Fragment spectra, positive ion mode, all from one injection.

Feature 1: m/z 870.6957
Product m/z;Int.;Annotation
86.0966;2;
184.0735;100;C5H15NO4P+
870.6993;3;C50H97NO8P+ (precursor)
Interpretation: C50H97NO8P+; most likely C50H96NO8P as [M+H]+. No structure assigned. Likely class: Glycerophospholipids. (p = 0.96).

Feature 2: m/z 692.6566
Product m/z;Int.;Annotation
52.0038;8;
59.0498;14;C3H7O+
60.0448;100;C2H6NO+
93.8652;10;
142.9680;10;
263.2376;17;C18H31O+
280.2637;62;C18H34NO+
308.2946;22;C20H38NO+
417.8091;13;
555.6849;11;
619.3212;12;
Interpretation: Ion formula probably C44H86NO4+. (p = 0.85).

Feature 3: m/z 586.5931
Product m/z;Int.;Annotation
50.9545;7;
51.9296;6;
98.1114;9;
104.9007;9;
236.2370;12;C16H30N+
264.2685;100;C18H34N+
380.7698;11;
390.8533;9;
467.6711;8;
542.8412;9;
577.6839;9;
Interpretation: Ion formula probably C40H76NO+. (p = 0.75).

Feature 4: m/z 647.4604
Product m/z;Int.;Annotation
57.0703;1;C4H9+
147.1174;1;C11H15+
189.1646;1;C14H21+
291.1151;1;C16H20O3P+
347.1772;3;C20H28O3P+
385.2294;1;
441.2919;8;
591.3953;2;C38H56O3P+
647.4592;100;C42H64O3P+ (precursor)
Interpretation: [M+H]+ of C42H63O3P; best candidate, uncertain: Irgafos 168, CC(C)(C)c1ccc(OP(Oc2ccc(C(C)(C)C)cc2C(C)(C)C)Oc2ccc(C(C)(C)C)cc2C(C)(C)C)c(C(C)(C)C)c1. Likely class: Benzene and substituted derivatives. (p = 0.61).
Ranked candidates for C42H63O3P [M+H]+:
Irgafos 168, CC(C)(C)c1ccc(OP(Oc2ccc(C(C)(C)C)cc2C(C)(C)C)Oc2ccc(C(C)(C)C)cc2C(C)(C)C)c(C(C)(C)C)c1 (0.61)
tris(3,5-ditert-butylphenyl) phosphite, CC(C)(C)c1cc(OP(Oc2cc(C(C)(C)C)cc(C(C)(C)C)c2)Oc2cc(C(C)(C)C)cc(C(C)(C)C)c2)cc(C(C)(C)C)c1 (0.07)
other (0.32)

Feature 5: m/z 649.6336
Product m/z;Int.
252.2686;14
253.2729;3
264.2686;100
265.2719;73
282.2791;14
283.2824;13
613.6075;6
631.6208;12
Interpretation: A weak lead: Cer 42:2;O2, C42H81NO3, [M+H]+. The selected precursor is its M+1 isotope peak. (p = 0.57).

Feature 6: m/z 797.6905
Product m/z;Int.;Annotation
81.9994;4;
84.9843;5;
127.8333;4;
184.0736;100;C5H15NO4P+
239.8515;5;
295.8199;6;
343.0433;6;
410.1528;6;
579.8489;5;
698.4623;6;
Interpretation: Likely the lipid SM 42:1;O2 (C47H95N2O6P, [M+H-H2O]+). (p = 0.80).

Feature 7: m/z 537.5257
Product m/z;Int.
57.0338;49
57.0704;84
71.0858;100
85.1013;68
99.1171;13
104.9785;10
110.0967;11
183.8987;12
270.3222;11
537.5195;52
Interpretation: Small ions: 110.0967 C7H12N+, 99.1171 C7H15+, 85.1013 C6H13+, 71.0858 C5H11+, 57.0704 C4H9+, 57.0338 C3H5O+. No confident formula. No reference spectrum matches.

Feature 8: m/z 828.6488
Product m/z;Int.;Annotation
93.8593;8;
166.8153;9;
184.0737;53;C5H15NO4P+
326.2453;10;C15H37NO4P+
327.8930;9;
334.8282;9;
550.9188;9;
650.5200;10;
687.6275;100;C45H83O4+
736.9556;9;
Interpretation: Ion formula probably C47H91NO8P+. Likely class: Glycerophospholipids. (p = 0.81).

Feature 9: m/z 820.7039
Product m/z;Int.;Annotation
181.9417;9;
264.2674;82;C18H34N+
292.3006;100;C20H38N+
478.9158;11;
737.4468;12;
820.6922;11;
Interpretation: Likely the lipid HexCer 44:2;O2 (C50H95NO8, [M+H-H2O]+). (p = 0.81).

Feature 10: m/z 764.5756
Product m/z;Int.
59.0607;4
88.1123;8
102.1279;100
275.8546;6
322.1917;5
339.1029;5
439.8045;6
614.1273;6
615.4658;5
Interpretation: Small ions: 102.1279 C6H16N+, 88.1123 C5H14N+. No confident formula. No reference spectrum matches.

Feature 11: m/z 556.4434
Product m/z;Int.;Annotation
57.0703;9;C4H9+
88.9752;7;
89.0599;76;C4H9O2+
126.9082;8;
133.0859;100;C6H13O3+
177.1124;30;C8H17O4+
207.1421;8;
371.2258;25;
392.4387;9;
420.0023;7;
452.7468;8;
Interpretation: Likely Octaethylene glycol monododecyl ether, CCCCCCCCCCCCOCCOCCOCCOCCOCCOCCOCCOCCO or a close isomer (C28H58O9, [M+NH4]+). Likely class: Organooxygen compounds. (p = 0.74).
Ranked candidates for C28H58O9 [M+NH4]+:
Octaethylene glycol monododecyl ether, CCCCCCCCCCCCOCCOCCOCCOCCOCCOCCOCCOCCO (0.74)
other (0.26)

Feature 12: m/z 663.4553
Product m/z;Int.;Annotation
107.9645;3;
183.9431;4;
274.2625;3;
317.8383;4;
439.2004;14;
495.1963;4;
495.2661;93;C30H40O4P+
531.6953;3;
551.3298;100;C34H48O4P+
607.3920;43;C38H56O4P+
663.4494;6;C42H64O4P+ (precursor)
Interpretation: [M+H]+ of C42H63O4P, probably Tris(2,4-di-tert-butylphenyl)phosphate, CC(C)(C)c1ccc(OP(=O)(Oc2ccc(C(C)(C)C)cc2C(C)(C)C)Oc2ccc(C(C)(C)C)cc2C(C)(C)C)c(C(C)(C)C)c1. Likely class: Organic phosphoric acids and derivatives. (p = 0.80).
Ranked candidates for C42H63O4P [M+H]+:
Tris(2,4-di-tert-butylphenyl)phosphate, CC(C)(C)c1ccc(OP(=O)(Oc2ccc(C(C)(C)C)cc2C(C)(C)C)Oc2ccc(C(C)(C)C)cc2C(C)(C)C)c(C(C)(C)C)c1 (0.80)
tris(3,5-ditert-butylphenyl) phosphate, CC(C)(C)c1cc(OP(=O)(Oc2cc(C(C)(C)C)cc(C(C)(C)C)c2)Oc2cc(C(C)(C)C)cc(C(C)(C)C)c2)cc(C(C)(C)C)c1 (0.04)
other (0.16)

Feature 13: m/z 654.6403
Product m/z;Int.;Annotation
59.0494;10;C3H7O+
60.0446;15;C2H6NO+
299.2302;16;
300.2891;18;C18H38NO2+
352.2038;14;
374.0760;15;
432.4776;15;
618.6288;16;
636.6313;100;C41H82NO3+
Interpretation: Likely the lipid Cer 41:0;O3 (C41H83NO4, [M+H]+). (p = 0.72).

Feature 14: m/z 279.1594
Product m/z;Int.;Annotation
57.0702;6;C4H9+
149.0235;100;C8H5O3+
167.0340;3;
180.9040;3;
Interpretation: [M+H]+ of C16H22O4; best candidate, uncertain: MEHP, CCCCC(CC)COC(=O)c1ccccc1C(=O)O. Likely class: Benzene and substituted derivatives. (p = 0.66).
Ranked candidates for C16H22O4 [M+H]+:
MEHP, CCCCC(CC)COC(=O)c1ccccc1C(=O)O (0.66)
Octyl hydrogen phthalate, CCCCCCCCOC(=O)c1ccccc1C(=O)O (0.04)
other (0.30)

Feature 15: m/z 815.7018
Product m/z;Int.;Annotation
86.0964;2;
184.0734;100;C5H15NO4P+
Interpretation: C47H96N2O6P+; most likely C47H95N2O6P as [M+H]+. No structure assigned. (p = 0.88).

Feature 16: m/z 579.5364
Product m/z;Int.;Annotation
57.0703;23;C4H9+
71.0859;23;C5H11+
73.9510;3;
81.0700;8;C6H9+
83.0859;6;C6H11+
85.1014;16;C6H13+
92.0060;4;
95.0858;19;C7H11+
97.1017;7;C7H13+
109.1014;7;C8H13+
165.0379;3;
174.9252;3;
239.2383;13;C16H31O+
387.7816;3;
427.8420;3;
532.8056;3;
579.5355;100;C37H71O4+ (precursor)
Interpretation: C37H71O4+; most likely C37H72O5 as [M+H-H2O]+. No structure assigned. Likely class: Glycerolipids. (p = 0.83).

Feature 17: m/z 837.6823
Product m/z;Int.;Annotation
86.0965;32;C5H12N+
99.9747;7;
100.8818;7;
173.9079;7;
257.9937;7;
654.6143;100;C42H81NNaO2+
778.6078;97;C44H86NNaO6P+
837.6740;29;C47H95N2NaO6P+ (precursor)
Interpretation: C47H95N2NaO6P+; most likely C47H95N2O6P as [M+Na]+. No structure assigned. Likely class: Sphingolipids. (p = 0.89).

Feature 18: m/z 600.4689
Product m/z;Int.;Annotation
89.0597;94;C4H9O2+
114.9932;8;
117.0913;8;C6H13O2+
130.0162;10;
133.0858;100;C6H13O3+
177.1129;20;C8H17O4+
386.8354;42;
404.8469;91;
415.2543;41;C18H39O10+
559.7783;11;
596.8183;10;
Interpretation: Likely Polidocanol, CCCCCCCCCCCCOCCOCCOCCOCCOCCOCCOCCOCCOCCO or a close isomer (C30H62O10, [M+NH4]+). Likely class: Organooxygen compounds. (p = 0.87).
Ranked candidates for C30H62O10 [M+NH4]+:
Polidocanol, CCCCCCCCCCCCOCCOCCOCCOCCOCCOCCOCCOCCOCCO (0.87)
other (0.13)

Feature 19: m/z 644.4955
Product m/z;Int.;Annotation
59.0494;13;C3H7O+
89.0598;95;C4H9O2+
133.0859;100;C6H13O3+
146.9698;12;
177.1120;20;C8H17O4+
286.9430;12;
380.9156;13;
Interpretation: C32H70NO11+; most likely C32H66O11 as [M+NH4]+. No structure assigned. Likely class: Organooxygen compounds. (p = 0.86).
Ranked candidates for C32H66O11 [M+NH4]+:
CCCCCCCCCCCCOCCOCCOCCOCCOCCOCCOCCOCCOCCOCCO (0.37)
CC(C)CC(C)CC(CC(C)C)OCCOCCOCCOCCOCCOCCOCCOCCOCCOCCO (0.06)
CCCCCCCCCCC(C)OCCOCCOCCOCCOCCOCCOCCOCCOCCOCCO (in silico) (0.04)
other (0.53)

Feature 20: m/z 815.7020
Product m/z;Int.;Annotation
86.0965;3;
184.0735;100;C5H15NO4P+
Interpretation: C47H96N2O6P+; most likely C47H95N2O6P as [M+H]+. No structure assigned. (p = 0.88).

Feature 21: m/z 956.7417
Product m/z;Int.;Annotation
223.9414;4;
264.2683;100;C18H34N+
292.2986;4;C20H38N+
384.7292;4;
614.6243;7;C42H80NO+
616.6369;7;C42H82NO+
632.6356;15;C42H82NO2+
956.7333;15;C54H102NO12+ (precursor)
Interpretation: A weak lead: Hex2Cer 42:1;O2, C54H103NO13, [M+H-H2O]+. (p = 0.64).

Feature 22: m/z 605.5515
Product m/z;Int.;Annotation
54.9206;7;
57.0703;11;C4H9+
69.0700;8;C5H9+
71.0859;12;C5H11+
81.0699;11;C6H9+
83.0857;8;C6H11+
85.1011;11;C6H13+
95.0858;11;C7H11+
102.9173;7;
123.1164;7;C9H15+
135.1176;9;C10H15+
161.0983;7;
265.2539;8;C18H33O+
302.2560;7;
335.7066;8;
343.6563;7;
465.1674;8;
605.5532;100;C39H73O4+ (precursor)
Interpretation: Ion formula probably C39H73O4+. (p = 0.82).

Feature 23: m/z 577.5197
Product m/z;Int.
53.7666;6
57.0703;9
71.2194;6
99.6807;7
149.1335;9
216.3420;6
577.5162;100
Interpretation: Ion formula C37H69O4+; adduct and structure open. This scan alone may not settle the call.

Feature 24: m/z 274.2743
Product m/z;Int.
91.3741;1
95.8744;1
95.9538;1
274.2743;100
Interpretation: Ion formula probably C16H36NO2+. This scan alone may not settle the call.

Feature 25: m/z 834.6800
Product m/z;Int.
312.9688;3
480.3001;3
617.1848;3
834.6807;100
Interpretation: Ion formula C48H93NNaO8+; adduct and structure open. This ion alone may not settle the call.

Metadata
Organism or sample type: Homo sapiens
Mass spectrometer: Thermo Q Exactive Orbitrap
Study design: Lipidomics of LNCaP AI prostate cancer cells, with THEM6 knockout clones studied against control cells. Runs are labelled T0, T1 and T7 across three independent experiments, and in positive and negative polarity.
Sample: method: positive polarity, reversed-phase C18; extract: butanol-methanol (1:1); material: LNCaP AI cells; strain: LNCaP AI; chromatography: Reversed phase; Acquity CSH C18 (100 x 2.1mm, 1.7um)
Data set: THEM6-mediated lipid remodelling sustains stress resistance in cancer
